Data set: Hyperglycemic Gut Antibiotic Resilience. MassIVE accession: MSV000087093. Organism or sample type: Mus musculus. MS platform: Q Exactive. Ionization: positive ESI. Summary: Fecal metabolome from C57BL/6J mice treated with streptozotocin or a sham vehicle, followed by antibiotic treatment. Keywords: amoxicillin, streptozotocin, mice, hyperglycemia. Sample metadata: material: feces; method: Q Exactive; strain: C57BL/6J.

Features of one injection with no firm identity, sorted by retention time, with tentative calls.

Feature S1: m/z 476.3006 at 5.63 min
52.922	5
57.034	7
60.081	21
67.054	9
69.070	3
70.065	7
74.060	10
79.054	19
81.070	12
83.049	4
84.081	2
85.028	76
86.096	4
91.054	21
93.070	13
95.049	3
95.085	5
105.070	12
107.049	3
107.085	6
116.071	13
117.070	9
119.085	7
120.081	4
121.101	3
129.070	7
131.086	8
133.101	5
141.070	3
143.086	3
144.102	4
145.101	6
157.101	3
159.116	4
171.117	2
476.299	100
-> Tentatively the lipid CAR 20:6;O2 (C27H41NO6, [M+H]+).
Assigned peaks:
57.034: C3H5O+
60.081: C3H10N+
67.054: C5H7+
69.070: C5H9+
70.065: C4H8N+
74.060: C3H8NO+
79.054: C6H7+
81.070: C6H9+
83.049: C5H7O+
85.028: C4H5O2+
86.096: C5H12N+
91.054: C7H7+
93.070: C7H9+
95.049: C6H7O+
95.085: C7H11+
105.070: C8H9+
107.049: C7H7O+
107.085: C8H11+
116.071: C5H10NO2+
117.070: C9H9+
119.085: C9H11+
120.081: C8H10N+
129.070: C10H9+
131.086: C10H11+
133.101: C10H13+
143.086: C11H11+
144.102: C7H14NO2+
145.101: C11H13+
159.116: C12H15+
476.299: C27H42NO6+ (precursor)

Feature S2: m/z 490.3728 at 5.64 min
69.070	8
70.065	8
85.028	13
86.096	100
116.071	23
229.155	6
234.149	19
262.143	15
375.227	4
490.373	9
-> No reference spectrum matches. Candidate ion formulas, none certain: C26H52NO7+, score 0.51. If C26H52NO7+: fragment formulas: 262.143 C15H20NO3+, 234.149 C14H20NO2+, 85.028 C4H5O2+, 69.070 C5H9+.

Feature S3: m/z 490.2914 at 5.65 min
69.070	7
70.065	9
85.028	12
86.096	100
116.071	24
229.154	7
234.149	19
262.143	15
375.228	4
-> C26H40N3O6+; most likely C26H39N3O6 as [M+H]+. No structure assigned.
Assigned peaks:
69.070: C5H9+
70.065: C4H8N+
85.028: C4H5O2+
86.096: C5H12N+
116.071: C5H10NO2+
229.154: C11H21N2O3+
234.149: C14H20NO2+
262.143: C15H20NO3+
375.228: C21H31N2O4+

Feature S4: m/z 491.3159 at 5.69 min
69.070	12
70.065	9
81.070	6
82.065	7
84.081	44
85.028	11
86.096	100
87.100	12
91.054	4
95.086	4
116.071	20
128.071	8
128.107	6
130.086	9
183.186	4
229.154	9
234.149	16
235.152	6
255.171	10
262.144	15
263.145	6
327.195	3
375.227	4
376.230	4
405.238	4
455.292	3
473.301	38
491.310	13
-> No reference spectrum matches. No formula scored well. Small ions: 130.086 C6H12NO2+, 128.107 C7H14NO+, 128.071 C6H10NO2+, 116.071 C5H10NO2+, 86.096 C5H12N+, 85.028 C4H5O2+, 84.081 C5H10N+, 82.065 C5H8N+, 81.070 C6H9+, 70.065 C4H8N+, 69.070 C5H9+. Commonly read as 86.096 (leucine or isoleucine immonium), 84.081 (lysine or pipecolate immonium), though other structures fit.

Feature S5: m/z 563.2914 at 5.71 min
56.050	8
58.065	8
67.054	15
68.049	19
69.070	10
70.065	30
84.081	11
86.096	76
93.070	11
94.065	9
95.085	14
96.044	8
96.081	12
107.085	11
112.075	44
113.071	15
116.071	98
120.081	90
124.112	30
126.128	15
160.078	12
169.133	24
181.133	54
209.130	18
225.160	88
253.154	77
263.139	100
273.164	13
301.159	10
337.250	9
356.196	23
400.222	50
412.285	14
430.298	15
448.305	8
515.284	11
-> C28H43N4O6S+; most likely C28H42N4O6S as [M+H]+. No structure assigned.
Assigned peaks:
56.050: C3H6N+
58.065: C3H8N+
67.054: C5H7+
68.049: C4H6N+
69.070: C5H9+
70.065: C4H8N+
84.081: C5H10N+
86.096: C5H12N+
93.070: C7H9+
94.065: C6H8N+
95.085: C7H11+
96.044: C5H6NO+
96.081: C6H10N+
107.085: C8H11+
112.075: C6H10NO+
113.071: C5H9N2O+
116.071: C5H10NO2+
120.081: C8H10N+
124.112: C8H14N+
126.128: C8H16N+
160.078: C7H14NOS+
169.133: C9H17N2O+
181.133: C10H17N2O+
225.160: C12H21N2O2+
253.154: C13H21N2O3+
263.139: C14H19N2O3+
337.250: C16H37N2O3S+
356.196: C20H26N3O3+
400.222: C22H30N3O4+
412.285: C26H38NO3+
448.305: C26H42NO5+
515.284: C27H39N4O6+ (loss of CH4S)

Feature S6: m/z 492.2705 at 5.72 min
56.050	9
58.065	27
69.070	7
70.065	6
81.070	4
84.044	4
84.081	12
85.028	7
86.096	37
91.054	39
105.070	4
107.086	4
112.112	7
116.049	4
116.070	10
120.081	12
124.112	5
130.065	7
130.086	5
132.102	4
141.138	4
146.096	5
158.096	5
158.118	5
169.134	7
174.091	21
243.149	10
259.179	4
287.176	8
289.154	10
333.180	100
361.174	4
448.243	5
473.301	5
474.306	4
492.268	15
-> Tentative composition C25H38N3O7+.
Assigned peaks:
56.050: C3H6N+
58.065: C3H8N+
69.070: C5H9+
70.065: C4H8N+
84.081: C5H10N+
85.028: C4H5O2+
86.096: C5H12N+
91.054: C7H7+
105.070: C8H9+
107.086: C8H11+
112.112: C7H14N+
116.049: C8H6N+
116.070: C5H10NO2+
120.081: C8H10N+
124.112: C8H14N+
130.065: C9H8N+
130.086: C6H12NO2+
141.138: C8H17N2+
146.096: C10H12N+
158.096: C11H12N+
158.118: C8H16NO2+
169.134: C9H17N2O+
174.091: C11H12NO+
243.149: C15H19N2O+
259.179: C16H23N2O+
287.176: C17H23N2O2+
289.154: C16H21N2O3+
333.180: C18H25N2O4+
448.243: C23H34N3O6+ (loss of C2H4O)
492.268: C25H38N3O7+ (precursor)

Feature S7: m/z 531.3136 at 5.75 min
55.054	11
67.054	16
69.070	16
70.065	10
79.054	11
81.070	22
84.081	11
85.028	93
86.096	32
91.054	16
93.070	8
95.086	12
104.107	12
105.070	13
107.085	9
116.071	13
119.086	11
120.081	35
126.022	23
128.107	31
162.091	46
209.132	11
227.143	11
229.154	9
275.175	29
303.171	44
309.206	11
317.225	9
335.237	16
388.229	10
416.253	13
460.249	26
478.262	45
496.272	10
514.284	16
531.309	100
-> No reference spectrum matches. No formula scored well. Small ions: 128.107 C7H14NO+, 120.081 C8H10N+, 119.086 C9H11+, 116.071 C5H10NO2+, 107.085 C8H11+, 105.070 C8H9+, 104.107 C5H14NO+, 95.086 C7H11+, 93.070 C7H9+, 91.054 C7H7+, 86.096 C5H12N+, 85.028 C4H5O2+, 84.081 C5H10N+, 81.070 C6H9+, 79.054 C6H7+, 70.065 C4H8N+, 69.070 C5H9+, 67.054 C5H7+, 55.054 C4H7+. Commonly read as 120.081 (phenylalanine immonium), 91.054 (benzyl or tropylium), 86.096 (leucine or isoleucine immonium), though other structures fit.

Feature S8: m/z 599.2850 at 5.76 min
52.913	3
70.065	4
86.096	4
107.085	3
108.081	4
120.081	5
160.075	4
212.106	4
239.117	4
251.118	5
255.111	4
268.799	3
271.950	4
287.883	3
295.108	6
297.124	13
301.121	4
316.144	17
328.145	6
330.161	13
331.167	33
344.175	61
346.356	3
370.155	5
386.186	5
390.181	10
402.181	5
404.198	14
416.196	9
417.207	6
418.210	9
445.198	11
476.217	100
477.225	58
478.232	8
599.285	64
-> C34H39N4O6+; most likely C34H38N4O6 as [M+H]+. No structure assigned.
Assigned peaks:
86.096: C5H12N+
120.081: C8H10N+
160.075: C10H10NO+
212.106: C14H14NO+
239.117: C15H15N2O+
251.118: C16H15N2O+
295.108: C17H15N2O3+
297.124: C17H17N2O3+
316.144: C20H18N3O+
330.161: C21H20N3O+
331.167: C21H21N3O+•
344.175: C22H22N3O+
370.155: C23H20N3O2+
386.186: C24H24N3O2+
390.181: C23H24N3O3+
402.181: C24H24N3O3+
404.198: C24H26N3O3+
416.196: C25H26N3O3+
445.198: C26H27N3O4+•
476.217: C27H30N3O5+
478.232: C27H32N3O5+
599.285: C34H39N4O6+ (precursor)

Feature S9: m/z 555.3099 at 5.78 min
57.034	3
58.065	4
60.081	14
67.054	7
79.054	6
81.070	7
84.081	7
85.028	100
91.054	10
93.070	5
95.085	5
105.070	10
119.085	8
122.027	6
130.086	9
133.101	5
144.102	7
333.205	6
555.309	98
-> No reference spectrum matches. Candidate ion formulas, none certain: C28H47N2O7S+, score 0.58. If C28H47N2O7S+: fragment formulas: 333.205 C20H29O4+, 144.102 C7H14NO2+, 133.101 C10H13+, 130.086 C6H12NO2+, 122.027 C3H8NO2S+, 119.085 C9H11+, 105.070 C8H9+, 95.085 C7H11+, 93.070 C7H9+, 91.054 C7H7+, 85.028 C4H5O2+, 84.081 C5H10N+, 81.070 C6H9+, 79.054 C6H7+, 67.054 C5H7+, 60.081 C3H10N+, 58.065 C3H8N+.

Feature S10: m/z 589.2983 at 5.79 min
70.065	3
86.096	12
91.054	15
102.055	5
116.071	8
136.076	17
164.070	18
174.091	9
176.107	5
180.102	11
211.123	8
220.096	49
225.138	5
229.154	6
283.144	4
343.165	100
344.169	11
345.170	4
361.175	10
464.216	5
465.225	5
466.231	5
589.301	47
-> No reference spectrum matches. No formula scored well. Small ions: 136.076 C8H10NO+, 116.071 C5H10NO2+, 91.054 C7H7+, 86.096 C5H12N+. Commonly read as 136.076 (tyrosine immonium), 91.054 (benzyl or tropylium), though other structures fit.

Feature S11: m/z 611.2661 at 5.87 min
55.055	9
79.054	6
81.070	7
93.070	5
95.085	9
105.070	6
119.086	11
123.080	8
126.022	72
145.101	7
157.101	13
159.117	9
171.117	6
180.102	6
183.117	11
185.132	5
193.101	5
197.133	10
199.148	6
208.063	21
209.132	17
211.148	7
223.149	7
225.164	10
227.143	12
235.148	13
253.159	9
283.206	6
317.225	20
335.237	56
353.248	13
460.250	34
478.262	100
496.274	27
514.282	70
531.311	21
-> C26H47N2O10S2+; most likely C26H43NO10S2 as [M+NH4]+. No structure assigned.
Structure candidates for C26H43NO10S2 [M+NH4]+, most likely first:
CC(CCC(=O)NCCS(=O)(=O)O)C1CCC2C3C(=O)CC4CC(OS(=O)(=O)O)CCC4(C)C3CC(O)C12C (in silico) (0.06)
CC(CCC(=O)NCCS(=O)(=O)O)C1CCC2C3C(OS(=O)(=O)O)CC4CC(=O)CCC4(C)C3CC(O)C12C (in silico) (0.04)
something else (0.90)
Assigned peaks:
55.055: C4H7+
79.054: C6H7+
81.070: C6H9+
93.070: C7H9+
95.085: C7H11+
105.070: C8H9+
119.086: C9H11+
123.080: C8H11O+
126.022: C2H8NO3S+
145.101: C11H13+
157.101: C12H13+
159.117: C12H15+
171.117: C13H15+
180.102: C10H14NO2+
183.117: C14H15+
185.132: C14H17+
197.133: C15H17+
199.148: C15H19+
208.063: C7H14NO4S+
211.148: C16H19+
225.164: C17H21+
227.143: C16H19O+
283.206: C20H27O+
460.250: C23H40O7S+•
496.274: C23H46NO6S2+
514.282: C26H44NO7S+ (loss of H3NO3S)
531.311: C26H47N2O7S+ (loss of SO3)

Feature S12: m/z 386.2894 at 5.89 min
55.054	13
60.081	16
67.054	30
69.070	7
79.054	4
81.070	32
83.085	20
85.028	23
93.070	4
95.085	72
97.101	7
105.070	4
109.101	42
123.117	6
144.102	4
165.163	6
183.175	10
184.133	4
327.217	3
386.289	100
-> Composition C21H40NO5+; not identified further.
Assigned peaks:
55.054: C4H7+
60.081: C3H10N+
67.054: C5H7+
69.070: C5H9+
79.054: C6H7+
81.070: C6H9+
83.085: C6H11+
85.028: C4H5O2+
93.070: C7H9+
95.085: C7H11+
97.101: C7H13+
105.070: C8H9+
109.101: C8H13+
123.117: C9H15+
144.102: C7H14NO2+
165.163: C12H21+
183.175: C12H23O+
184.133: C10H18NO2+
386.289: C21H40NO5+ (precursor)

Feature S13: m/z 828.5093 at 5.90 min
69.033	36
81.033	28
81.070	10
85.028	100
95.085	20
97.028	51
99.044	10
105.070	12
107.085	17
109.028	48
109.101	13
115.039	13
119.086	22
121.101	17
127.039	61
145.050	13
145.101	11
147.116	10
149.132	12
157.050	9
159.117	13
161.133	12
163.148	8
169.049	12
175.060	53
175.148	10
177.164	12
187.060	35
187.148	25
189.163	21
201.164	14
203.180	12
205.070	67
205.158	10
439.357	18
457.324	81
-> C43H74NO14+; most likely C43H70O14 as [M+NH4]+. No structure assigned.
Assigned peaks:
69.033: C4H5O+
81.033: C5H5O+
81.070: C6H9+
85.028: C4H5O2+
95.085: C7H11+
97.028: C5H5O2+
99.044: C5H7O2+
105.070: C8H9+
107.085: C8H11+
109.028: C6H5O2+
109.101: C8H13+
115.039: C5H7O3+
119.086: C9H11+
121.101: C9H13+
127.039: C6H7O3+
145.050: C6H9O4+
145.101: C11H13+
147.116: C11H15+
149.132: C11H17+
157.050: C7H9O4+
159.117: C12H15+
161.133: C12H17+
163.148: C12H19+
169.049: C8H9O4+
175.060: C7H11O5+
175.148: C13H19+
177.164: C13H21+
187.060: C8H11O5+
187.148: C14H19+
189.163: C14H21+
201.164: C15H21+
203.180: C15H23+
205.070: C8H13O6+
205.158: C14H21O+
439.357: C30H47O2+

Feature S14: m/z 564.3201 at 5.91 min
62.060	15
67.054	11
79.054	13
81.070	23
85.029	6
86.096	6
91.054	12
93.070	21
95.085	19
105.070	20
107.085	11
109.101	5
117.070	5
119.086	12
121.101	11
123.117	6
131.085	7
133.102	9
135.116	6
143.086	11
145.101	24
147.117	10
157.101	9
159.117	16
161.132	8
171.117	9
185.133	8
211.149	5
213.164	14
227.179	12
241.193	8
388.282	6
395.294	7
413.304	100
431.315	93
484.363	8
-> C27H50NO9S+; most likely C27H46O9S as [M+NH4]+. No structure assigned.
Assigned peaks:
67.054: C5H7+
79.054: C6H7+
81.070: C6H9+
85.029: C4H5O2+
91.054: C7H7+
93.070: C7H9+
95.085: C7H11+
105.070: C8H9+
107.085: C8H11+
109.101: C8H13+
117.070: C9H9+
119.086: C9H11+
121.101: C9H13+
123.117: C9H15+
131.085: C10H11+
133.102: C10H13+
135.116: C10H15+
143.086: C11H11+
145.101: C11H13+
147.117: C11H15+
157.101: C12H13+
159.117: C12H15+
161.132: C12H17+
171.117: C13H15+
185.133: C14H17+
211.149: C16H19+
213.164: C16H21+
227.179: C17H23+
484.363: C27H50NO6+ (loss of SO3)

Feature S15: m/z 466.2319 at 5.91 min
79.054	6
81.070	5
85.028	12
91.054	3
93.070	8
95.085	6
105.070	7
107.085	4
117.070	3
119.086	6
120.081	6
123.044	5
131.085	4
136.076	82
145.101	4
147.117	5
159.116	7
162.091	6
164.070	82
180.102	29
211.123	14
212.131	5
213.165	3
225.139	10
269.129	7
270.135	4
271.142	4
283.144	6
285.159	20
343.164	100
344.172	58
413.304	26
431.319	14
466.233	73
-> Tentative composition C26H32N3O5+. Possibly formed in the source.
Assigned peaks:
79.054: C6H7+
81.070: C6H9+
85.028: C4H5O2+
93.070: C7H9+
95.085: C7H11+
105.070: C8H9+
107.085: C8H11+
119.086: C9H11+
120.081: C8H10N+
123.044: C7H7O2+
131.085: C10H11+
136.076: C8H10NO+
145.101: C11H13+
147.117: C11H15+
159.116: C12H15+
162.091: C10H12NO+
164.070: C9H10NO2+
180.102: C10H14NO2+
211.123: C14H15N2+
225.139: C15H17N2+
269.129: C16H17N2O2+
283.144: C17H19N2O2+
285.159: C17H21N2O2+
343.164: C19H23N2O4+
344.172: C19H24N2O4+•
466.233: C26H32N3O5+ (precursor)

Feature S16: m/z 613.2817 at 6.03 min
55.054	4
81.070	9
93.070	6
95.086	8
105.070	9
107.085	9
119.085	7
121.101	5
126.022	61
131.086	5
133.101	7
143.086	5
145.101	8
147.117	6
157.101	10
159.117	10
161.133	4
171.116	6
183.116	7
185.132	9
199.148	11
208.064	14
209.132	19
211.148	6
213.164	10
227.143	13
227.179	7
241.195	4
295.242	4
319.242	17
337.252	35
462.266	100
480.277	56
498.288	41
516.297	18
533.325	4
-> [M+NH4]+ of C26H45NO10S2; a weak lead is 3-Sulfocholyltaurine, CC(CCC(=O)NCCS(=O)(=O)O)C1CCC2C3C(O)CC4CC(OS(=O)(=O)O)CCC4(C)C3CC(O)C12C or something close to it.
Structure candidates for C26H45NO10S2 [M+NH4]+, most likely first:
3-Sulfocholyltaurine, CC(CCC(=O)NCCS(=O)(=O)O)C1CCC2C3C(O)CC4CC(OS(=O)(=O)O)CCC4(C)C3CC(O)C12C (0.26)
CC(CCC(=O)NCCS(=O)(=O)O)C1CCC2C3C(OS(=O)(=O)O)CC4CC(O)CCC4(C)C3CC(O)C12C (0.16)
something else (0.58)
Assigned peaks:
55.054: C4H7+
81.070: C6H9+
93.070: C7H9+
95.086: C7H11+
105.070: C8H9+
107.085: C8H11+
119.085: C9H11+
121.101: C9H13+
126.022: C2H8NO3S+
131.086: C10H11+
133.101: C10H13+
143.086: C11H11+
145.101: C11H13+
147.117: C11H15+
157.101: C12H13+
159.117: C12H15+
161.133: C12H17+
171.116: C13H15+
183.116: C14H15+
185.132: C14H17+
199.148: C15H19+
208.064: C7H14NO4S+
211.148: C16H19+
213.164: C16H21+
227.143: C16H19O+
227.179: C17H23+
241.195: C18H25+
295.242: C22H31+
516.297: C26H46NO7S+ (loss of H3NO3S)
533.325: C26H49N2O7S+ (loss of SO3)
